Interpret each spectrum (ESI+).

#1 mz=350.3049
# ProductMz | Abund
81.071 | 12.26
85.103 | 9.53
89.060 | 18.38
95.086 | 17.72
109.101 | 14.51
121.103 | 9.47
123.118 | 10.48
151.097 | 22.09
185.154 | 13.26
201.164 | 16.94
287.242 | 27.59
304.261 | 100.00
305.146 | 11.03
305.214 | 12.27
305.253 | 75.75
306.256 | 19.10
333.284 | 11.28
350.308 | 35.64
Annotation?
Likely formula C22H36O2 ([M+NH4]+, ion C22H40NO2+). Observed at 331 s.

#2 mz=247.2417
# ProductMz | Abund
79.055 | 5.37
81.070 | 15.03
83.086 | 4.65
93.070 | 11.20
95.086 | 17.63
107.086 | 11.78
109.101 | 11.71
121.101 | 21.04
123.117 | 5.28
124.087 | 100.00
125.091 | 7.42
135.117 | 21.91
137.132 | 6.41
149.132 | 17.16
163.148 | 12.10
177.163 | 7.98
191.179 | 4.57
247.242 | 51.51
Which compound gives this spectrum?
The ion is C18H31+. (p = 1.00). Observed at 329 s.
Assigned peaks: 79.055 C6H7+ (C12H24 lost) | 81.070 C6H9+ (C12H22 lost) | 83.086 C6H11+ (C12H20 lost) | 93.070 C7H9+ (C11H22 lost) | 95.086 C7H11+ (C11H20 lost) | 107.086 C8H11+ (C10H20 lost) | 109.101 C8H13+ (C10H18 lost) | 121.101 C9H13+ (C9H18 lost) | 123.117 C9H15+ (C9H16 lost) | 135.117 C10H15+ (C8H16 lost) | 137.132 C10H17+ (C8H14 lost) | 149.132 C11H17+ (C7H14 lost) | 163.148 C12H19+ (C6H12 lost) | 177.163 C13H21+ (C5H10 lost) | 191.179 C14H23+ (C4H8 lost) | 247.242 precursor
Candidates, with the chance of each: octadeca-7,9,12-trien-6-ol, CCCCCC=CCC=CC=CC(O)CCCCC as [M+H-H2O]+: 0.16 | octadeca-9,12,15-trien-8-ol, CCC=CCC=CCC=CC(O)CCCCCCC as [M+H-H2O]+: 0.08 | octadeca-3,6,9,12-tetraene, CCC=CCC=CCC=CCC=CCCCCC as [M+H]+: 0.06 | none of these: 0.70

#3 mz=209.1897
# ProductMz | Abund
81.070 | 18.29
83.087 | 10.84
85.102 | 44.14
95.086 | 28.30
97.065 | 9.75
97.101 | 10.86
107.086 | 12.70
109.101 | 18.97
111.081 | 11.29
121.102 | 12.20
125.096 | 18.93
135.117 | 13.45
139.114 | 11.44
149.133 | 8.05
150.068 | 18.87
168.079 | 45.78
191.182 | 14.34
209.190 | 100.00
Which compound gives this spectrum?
The ion is C14H25O+. (p = 1.00). Observed at 331 s.
Assigned peaks: 81.070 C6H9+ (C8H16O lost) | 85.102 C6H13+ (C8H12O lost) | 95.086 C7H11+ (C7H14O lost) | 97.065 C6H9O+ (C8H16 lost) | 97.101 C7H13+ (C7H12O lost) | 107.086 C8H11+ (C6H14O lost) | 109.101 C8H13+ (C6H12O lost) | 111.081 C7H11O+ (C7H14 lost) | 121.102 C9H13+ (C5H12O lost) | 125.096 C8H13O+ (C6H12 lost) | 135.117 C10H15+ (C4H10O lost) | 149.133 C11H17+ (C3H8O lost) | 209.190 precursor

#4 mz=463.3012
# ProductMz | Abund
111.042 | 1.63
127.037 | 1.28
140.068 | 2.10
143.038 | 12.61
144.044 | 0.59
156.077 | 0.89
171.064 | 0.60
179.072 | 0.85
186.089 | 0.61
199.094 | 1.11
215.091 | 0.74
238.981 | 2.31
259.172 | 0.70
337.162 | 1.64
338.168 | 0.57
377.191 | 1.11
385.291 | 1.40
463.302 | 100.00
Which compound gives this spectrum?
Tentative composition C25H44NaO6+. Another ion of the same compound would help confirm this. Observed at 328 s.

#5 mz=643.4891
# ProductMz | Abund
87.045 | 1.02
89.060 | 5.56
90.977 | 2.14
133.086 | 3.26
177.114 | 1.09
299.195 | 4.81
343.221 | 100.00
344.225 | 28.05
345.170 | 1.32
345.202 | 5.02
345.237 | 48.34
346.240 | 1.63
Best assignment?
Tentative composition C33H69O11+. The selected precursor is its M+2 isotope peak. Observed at 330 s.

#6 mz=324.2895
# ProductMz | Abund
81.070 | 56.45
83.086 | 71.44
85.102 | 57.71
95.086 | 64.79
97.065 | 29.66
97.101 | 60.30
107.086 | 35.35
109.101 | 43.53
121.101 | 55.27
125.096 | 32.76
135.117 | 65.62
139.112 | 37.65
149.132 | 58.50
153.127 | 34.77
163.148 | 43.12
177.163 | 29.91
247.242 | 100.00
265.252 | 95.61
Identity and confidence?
The ion is C20H38NO2+. (p = 0.98). Observed at 330 s.
Assigned peaks: 81.070 C6H9+ | 83.086 C6H11+ | 85.102 C6H13+ | 95.086 C7H11+ | 97.065 C6H9O+ | 97.101 C7H13+ | 107.086 C8H11+ | 109.101 C8H13+ | 121.101 C9H13+ | 125.096 C8H13O+ (C12H25NO lost) | 135.117 C10H15+ (C10H23NO2 lost) | 139.112 C9H15O+ (C11H23NO lost) | 149.132 C11H17+ (C9H21NO2 lost) | 153.127 C10H17O+ (C10H21NO lost) | 163.148 C12H19+ (C8H19NO2 lost) | 177.163 C13H21+ (C7H17NO2 lost)

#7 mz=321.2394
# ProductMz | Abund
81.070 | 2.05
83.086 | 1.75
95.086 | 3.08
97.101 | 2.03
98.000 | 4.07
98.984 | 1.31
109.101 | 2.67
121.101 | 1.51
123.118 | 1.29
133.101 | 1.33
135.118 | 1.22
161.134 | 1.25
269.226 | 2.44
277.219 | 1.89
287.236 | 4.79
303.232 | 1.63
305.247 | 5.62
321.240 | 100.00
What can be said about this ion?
Likely formula C18H34O3 ([M+Na]+, ion C18H34NaO3+). Observed at 329 s.

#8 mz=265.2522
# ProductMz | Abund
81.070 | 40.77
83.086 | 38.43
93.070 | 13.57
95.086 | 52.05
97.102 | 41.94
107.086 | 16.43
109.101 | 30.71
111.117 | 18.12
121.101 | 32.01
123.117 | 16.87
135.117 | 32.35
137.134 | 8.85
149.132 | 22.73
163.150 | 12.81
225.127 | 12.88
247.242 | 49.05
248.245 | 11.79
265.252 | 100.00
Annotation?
The ion is C18H33O+. Likely class: Fatty Acyls. (p = 1.00). Observed at 331 s.
Assigned peaks: 81.070 C6H9+ (C12H24O lost) | 83.086 C6H11+ (C12H22O lost) | 93.070 C7H9+ (C11H24O lost) | 95.086 C7H11+ (C11H22O lost) | 97.102 C7H13+ (C11H20O lost) | 107.086 C8H11+ (C10H22O lost) | 109.101 C8H13+ (C10H20O lost) | 111.117 C8H15+ (C10H18O lost) | 121.101 C9H13+ (C9H20O lost) | 123.117 C9H15+ (C9H18O lost) | 135.117 C10H15+ (C8H18O lost) | 149.132 C11H17+ (C7H16O lost) | 265.252 precursor

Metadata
Source given for the study: drinking fountain
Mass spectrometer: Q Exactive
Preparation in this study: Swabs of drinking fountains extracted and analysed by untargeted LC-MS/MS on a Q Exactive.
Setting: public drinking fountain
Material: drinking fountain swab
Study: Wide MS Course Human Habitat Group 5
